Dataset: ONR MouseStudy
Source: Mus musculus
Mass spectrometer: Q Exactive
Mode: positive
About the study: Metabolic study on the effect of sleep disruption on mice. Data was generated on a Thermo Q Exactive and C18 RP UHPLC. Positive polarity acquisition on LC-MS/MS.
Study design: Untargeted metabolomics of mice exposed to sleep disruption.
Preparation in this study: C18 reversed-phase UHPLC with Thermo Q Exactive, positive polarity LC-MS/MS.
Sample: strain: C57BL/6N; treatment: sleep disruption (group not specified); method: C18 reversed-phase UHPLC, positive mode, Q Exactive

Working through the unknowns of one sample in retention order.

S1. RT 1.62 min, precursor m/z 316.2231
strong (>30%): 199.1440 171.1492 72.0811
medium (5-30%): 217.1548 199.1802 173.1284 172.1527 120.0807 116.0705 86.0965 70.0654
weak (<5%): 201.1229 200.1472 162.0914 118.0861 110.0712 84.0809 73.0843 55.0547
Fragments: 199.1440 C10H19N2O2+, 171.1492 C9H19N2O+, 72.0811 C4H10N+. [M+H]+ of C15H29N3O4; probably CC(C)C(N)C(=O)NC(C(=O)NC(C(=O)O)C(C)C)C(C)C or a near isomer.
Chance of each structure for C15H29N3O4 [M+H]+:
  CC(C)C(N)C(=O)NC(C(=O)NC(C(=O)O)C(C)C)C(C)C 71%
  not listed 29%

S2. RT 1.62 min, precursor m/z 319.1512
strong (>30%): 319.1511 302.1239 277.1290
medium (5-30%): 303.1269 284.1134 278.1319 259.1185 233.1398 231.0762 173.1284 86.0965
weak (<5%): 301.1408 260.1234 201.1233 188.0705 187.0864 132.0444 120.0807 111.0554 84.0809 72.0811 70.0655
Best ion formula, uncertain: C14H19N6O3+. This scan alone may not settle the call.

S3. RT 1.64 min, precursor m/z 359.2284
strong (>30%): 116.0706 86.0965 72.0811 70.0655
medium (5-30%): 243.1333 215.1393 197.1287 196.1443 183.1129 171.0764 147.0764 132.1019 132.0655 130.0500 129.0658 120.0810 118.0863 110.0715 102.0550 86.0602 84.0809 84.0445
Tentatively Gln-Val-Leu, CC(C)CC(NC(=O)C(NC(=O)C(N)CCC(N)=O)C(C)C)C(=O)O or a related isomer (C16H30N4O5, [M+H]+). This scan alone may not settle the call.
Chance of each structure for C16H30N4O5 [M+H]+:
  Gln-Val-Leu, CC(C)CC(NC(=O)C(NC(=O)C(N)CCC(N)=O)C(C)C)C(=O)O 16%
  Gln-Val-Ile, CCC(C)C(NC(=O)C(NC(=O)C(N)CCC(N)=O)C(C)C)C(=O)O 9%
  Gln-Leu-Val, CC(C)CC(NC(=O)C(N)CCC(N)=O)C(=O)NC(C(=O)O)C(C)C 5%
  not listed 70%

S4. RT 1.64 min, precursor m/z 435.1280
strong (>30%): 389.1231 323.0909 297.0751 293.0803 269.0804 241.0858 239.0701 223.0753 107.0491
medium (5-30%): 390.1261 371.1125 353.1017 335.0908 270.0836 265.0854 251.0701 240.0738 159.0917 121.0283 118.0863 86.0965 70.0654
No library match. Candidate ion formulas, none certain: C15H24N4O9P+ 0.11. Precursor loses CH2O2 to 389.1231, CH2O2 + H2O to 371.1125. Fragments with one fitting formula: 159.0917 C10H11N2+, 118.0863 C5H12NO2+, 86.0965 C5H12N+, 70.0654 C4H8N+. Often a marker: 86.0965 (leucine or isoleucine immonium); isomers are possible.

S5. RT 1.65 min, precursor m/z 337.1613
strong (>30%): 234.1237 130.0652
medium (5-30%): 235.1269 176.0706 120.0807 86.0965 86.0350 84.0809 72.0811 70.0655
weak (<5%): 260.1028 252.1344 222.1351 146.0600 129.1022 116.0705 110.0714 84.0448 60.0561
Best ion formula, uncertain: C14H21N6O4+. Another ion of the same compound would help confirm this.

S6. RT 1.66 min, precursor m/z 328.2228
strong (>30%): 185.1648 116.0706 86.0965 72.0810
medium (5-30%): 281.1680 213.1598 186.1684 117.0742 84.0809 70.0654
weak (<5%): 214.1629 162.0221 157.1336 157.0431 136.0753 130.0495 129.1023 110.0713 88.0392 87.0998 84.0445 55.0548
Assigned ions: 213.1598 C11H21N2O2+, 185.1648 C10H21N2O+, 116.0706 C5H10NO2+, 86.0965 C5H12N+, 72.0810 C4H10N+, 70.0654 C4H8N+. Tentatively Leu-Val-Pro, CC(C)CC(N)C(=O)NC(C(=O)N1CCCC1C(=O)O)C(C)C or a related isomer (C16H29N3O4, [M+H]+).
Chance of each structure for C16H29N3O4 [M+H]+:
  Ile-Val-Pro, CCC(C)C(N)C(=O)NC(C(=O)N1CCCC1C(=O)O)C(C)C 10%
  Val-Ile-Pro, CCC(C)C(NC(=O)C(N)C(C)C)C(=O)N1CCCC1C(=O)O 8%
  Leu-Val-Pro, CC(C)CC(N)C(=O)NC(C(=O)N1CCCC1C(=O)O)C(C)C 6%
  Val-Leu-Pro, CC(C)CC(NC(=O)C(N)C(C)C)C(=O)N1CCCC1C(=O)O 4%
  not listed 72%

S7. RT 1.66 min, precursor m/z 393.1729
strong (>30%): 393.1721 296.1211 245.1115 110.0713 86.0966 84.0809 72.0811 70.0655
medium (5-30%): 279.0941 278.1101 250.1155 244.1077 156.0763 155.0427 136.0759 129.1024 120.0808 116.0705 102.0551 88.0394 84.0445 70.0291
Fragment formulas: 296.1211 C11H19N3NaO5+, 245.1115 C8H18N2NaO5+, 86.0966 C5H12N+, 70.0655 C4H8N+. Ion C16H26N4NaO6+, likely [M+Na]+ of C16H26N4O6; structure open.

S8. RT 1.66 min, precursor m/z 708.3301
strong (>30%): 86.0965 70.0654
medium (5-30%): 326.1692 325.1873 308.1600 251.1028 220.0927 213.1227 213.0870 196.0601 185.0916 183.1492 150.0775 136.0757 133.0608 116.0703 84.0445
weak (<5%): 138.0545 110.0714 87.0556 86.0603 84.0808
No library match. No formula scored well. Fragments with one fitting formula: 116.0703 C5H10NO2+, 86.0965 C5H12N+, 84.0445 C4H6NO+, 70.0654 C4H8N+. Often a marker: 86.0965 (leucine or isoleucine immonium), 70.0654 (proline immonium); isomers are possible.

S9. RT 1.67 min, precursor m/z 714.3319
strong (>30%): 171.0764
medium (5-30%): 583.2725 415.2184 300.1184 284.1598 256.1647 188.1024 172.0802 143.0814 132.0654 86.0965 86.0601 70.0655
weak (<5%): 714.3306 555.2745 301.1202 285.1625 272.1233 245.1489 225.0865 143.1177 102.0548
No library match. No formula scored well. Fragments with one fitting formula: 171.0764 C7H11N2O3+, 143.0814 C6H11N2O2+, 132.0654 C5H10NO3+, 86.0965 C5H12N+, 86.0601 C4H8NO+. Often a marker: 86.0965 (leucine or isoleucine immonium); isomers are possible.

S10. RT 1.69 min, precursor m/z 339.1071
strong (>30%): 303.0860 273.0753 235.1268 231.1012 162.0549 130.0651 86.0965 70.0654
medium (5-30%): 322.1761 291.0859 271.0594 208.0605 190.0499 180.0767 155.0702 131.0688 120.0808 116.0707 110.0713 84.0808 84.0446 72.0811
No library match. No formula scored well. Precursor loses 2 H2O to 303.0860. Fragments with one fitting formula: 130.0651 C9H8N+, 86.0965 C5H12N+, 84.0808 C5H10N+, 72.0811 C4H10N+, 70.0654 C4H8N+. Often a marker: 130.0651 (indole methylene), 86.0965 (leucine or isoleucine immonium), 84.0808 (lysine or pipecolate immonium); isomers are possible.

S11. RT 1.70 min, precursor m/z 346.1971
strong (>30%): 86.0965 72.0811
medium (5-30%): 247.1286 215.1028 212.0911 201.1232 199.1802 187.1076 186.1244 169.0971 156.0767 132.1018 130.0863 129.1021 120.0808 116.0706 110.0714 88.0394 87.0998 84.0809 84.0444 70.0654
Assigned ions: 215.1028 C9H15N2O4+, 86.0965 C5H12N+, 72.0811 C4H10N+. Tentatively Val-Asp-Ile, CCC(C)C(NC(=O)C(CC(=O)O)NC(=O)C(N)C(C)C)C(=O)O or a related isomer (C15H27N3O6, [M+H]+).
Chance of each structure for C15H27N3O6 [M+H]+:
  Val-Asp-Ile, CCC(C)C(NC(=O)C(CC(=O)O)NC(=O)C(N)C(C)C)C(=O)O 14%
  Val-Asp-Leu, CC(C)CC(NC(=O)C(CC(=O)O)NC(=O)C(N)C(C)C)C(=O)O 6%
  not listed 80%

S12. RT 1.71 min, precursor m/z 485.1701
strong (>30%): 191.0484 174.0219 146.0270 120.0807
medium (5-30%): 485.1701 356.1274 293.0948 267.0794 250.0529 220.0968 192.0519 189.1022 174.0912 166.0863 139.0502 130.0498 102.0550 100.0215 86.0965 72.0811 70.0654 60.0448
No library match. Candidate ion formulas, none certain: C20H29N4O8S+ 0.08. Precursor loses C5H7NO3 to 356.1274. Fragments with one fitting formula: 120.0807 C8H10N+, 102.0550 C4H8NO2+, 86.0965 C5H12N+, 70.0654 C4H8N+, 60.0448 C2H6NO+. Often a marker: 120.0807 (phenylalanine immonium), 70.0654 (proline immonium); isomers are possible.

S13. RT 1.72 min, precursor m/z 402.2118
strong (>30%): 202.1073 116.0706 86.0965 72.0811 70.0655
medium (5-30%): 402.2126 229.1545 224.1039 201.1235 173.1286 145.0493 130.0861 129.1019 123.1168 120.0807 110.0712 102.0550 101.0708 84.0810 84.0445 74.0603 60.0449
Ion C19H32NO8+, likely [M+H]+ of C19H31NO8; structure open. This scan alone may not settle the call.
Chance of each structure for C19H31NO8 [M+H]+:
  CC1(C)CC(OC(=O)CCC(=O)O)CC(C)(C)N1CCOC(=O)CCC(=O)O (in silico) 18%
  not listed 82%

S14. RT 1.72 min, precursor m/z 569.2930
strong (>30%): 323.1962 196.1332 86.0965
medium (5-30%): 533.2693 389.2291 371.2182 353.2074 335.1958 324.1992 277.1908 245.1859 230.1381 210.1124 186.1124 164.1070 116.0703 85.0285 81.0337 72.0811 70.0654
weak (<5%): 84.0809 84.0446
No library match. No formula scored well. Precursor loses C12H20O10 to 245.1859. Fragments with one fitting formula: 116.0703 C5H10NO2+, 86.0965 C5H12N+, 81.0337 C5H5O+, 72.0811 C4H10N+, 70.0654 C4H8N+. Often a marker: 86.0965 (leucine or isoleucine immonium); isomers are possible.

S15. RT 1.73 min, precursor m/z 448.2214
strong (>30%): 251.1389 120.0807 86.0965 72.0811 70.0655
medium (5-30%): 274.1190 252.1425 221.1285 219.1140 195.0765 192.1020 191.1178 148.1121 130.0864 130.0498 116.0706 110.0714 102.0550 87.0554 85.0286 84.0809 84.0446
Best ion formula, uncertain: C21H30N5O6+. This scan alone may not settle the call.
Chance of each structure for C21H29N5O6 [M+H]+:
  CC(N)C(=O)NC(Cc1ccccc1)C(=O)NC(CC(N)=O)C(=O)N1CCCC1C(=O)O (in silico) 11%
  not listed 89%

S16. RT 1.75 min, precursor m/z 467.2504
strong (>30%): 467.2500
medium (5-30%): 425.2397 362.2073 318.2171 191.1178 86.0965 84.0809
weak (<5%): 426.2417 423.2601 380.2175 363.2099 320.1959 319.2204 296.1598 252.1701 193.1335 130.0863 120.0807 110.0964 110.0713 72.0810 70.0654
Best ion formula, uncertain: C22H35N4O7+.

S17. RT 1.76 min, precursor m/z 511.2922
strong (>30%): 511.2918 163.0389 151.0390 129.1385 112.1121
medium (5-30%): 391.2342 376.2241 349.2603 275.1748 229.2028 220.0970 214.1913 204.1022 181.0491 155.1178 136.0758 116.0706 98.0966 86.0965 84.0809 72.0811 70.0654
Ion C28H39N4O5+, likely [M+H]+ of C28H38N4O5; structure open. This scan alone may not settle the call.
Chance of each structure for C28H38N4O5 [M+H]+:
  NCCCNCCCCNCCCN(C(=O)C=Cc1ccc(O)cc1)C(=O)C=Cc1ccc(O)c(O)c1 19%
  O=C1CC(c2ccc(O)cc2)NCCCNCCCCN(C(=O)C=Cc2ccc(O)c(O)c2)CCCN1 (in silico) 5%
  not listed 76%

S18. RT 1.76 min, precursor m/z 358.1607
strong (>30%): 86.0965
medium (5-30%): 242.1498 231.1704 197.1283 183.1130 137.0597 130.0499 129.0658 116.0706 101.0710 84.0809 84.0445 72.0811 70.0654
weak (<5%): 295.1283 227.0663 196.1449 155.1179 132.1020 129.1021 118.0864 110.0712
Best ion formula, uncertain: C15H24N3O7+. Another ion of the same compound would help confirm this.

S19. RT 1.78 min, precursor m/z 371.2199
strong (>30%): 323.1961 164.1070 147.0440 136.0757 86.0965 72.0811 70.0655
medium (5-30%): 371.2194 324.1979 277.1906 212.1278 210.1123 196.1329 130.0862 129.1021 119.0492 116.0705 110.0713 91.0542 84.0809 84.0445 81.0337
Best ion formula, uncertain: C18H31N2O6+. Another ion of the same compound would help confirm this.

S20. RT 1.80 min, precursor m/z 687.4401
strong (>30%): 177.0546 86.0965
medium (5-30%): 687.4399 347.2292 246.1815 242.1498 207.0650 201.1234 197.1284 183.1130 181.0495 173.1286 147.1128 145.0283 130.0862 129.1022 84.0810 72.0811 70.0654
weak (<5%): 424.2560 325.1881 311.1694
Assigned ions: 242.1498 C11H20N3O3+, 177.0546 C10H9O3+, 86.0965 C5H12N+, 72.0811 C4H10N+. Ion C31H59N8O9+, likely [M+H]+ of C31H58N8O9; structure open.
Chance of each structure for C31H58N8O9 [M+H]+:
  CCC(C)C(N)C(=O)NC(CCC(N)=O)C(=O)NC(C(=O)NC(C(=O)NC(C(=O)NC(CCCCN)C(=O)O)C(C)C)C(C)O)C(C)C (in silico) 10%
  not listed 90%

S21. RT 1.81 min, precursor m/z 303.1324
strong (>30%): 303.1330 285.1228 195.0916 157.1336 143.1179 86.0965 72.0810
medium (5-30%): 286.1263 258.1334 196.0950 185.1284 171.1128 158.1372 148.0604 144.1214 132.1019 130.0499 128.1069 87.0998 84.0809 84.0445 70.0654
Best ion formula, uncertain: C16H19N2O4+. This scan alone may not settle the call.

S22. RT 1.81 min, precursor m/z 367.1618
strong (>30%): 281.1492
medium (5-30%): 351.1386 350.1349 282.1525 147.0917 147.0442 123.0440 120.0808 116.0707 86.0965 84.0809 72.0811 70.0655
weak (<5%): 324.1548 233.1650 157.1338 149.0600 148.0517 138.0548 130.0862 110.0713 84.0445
Best ion formula, uncertain: C16H23N4O6+. This scan alone may not settle the call.
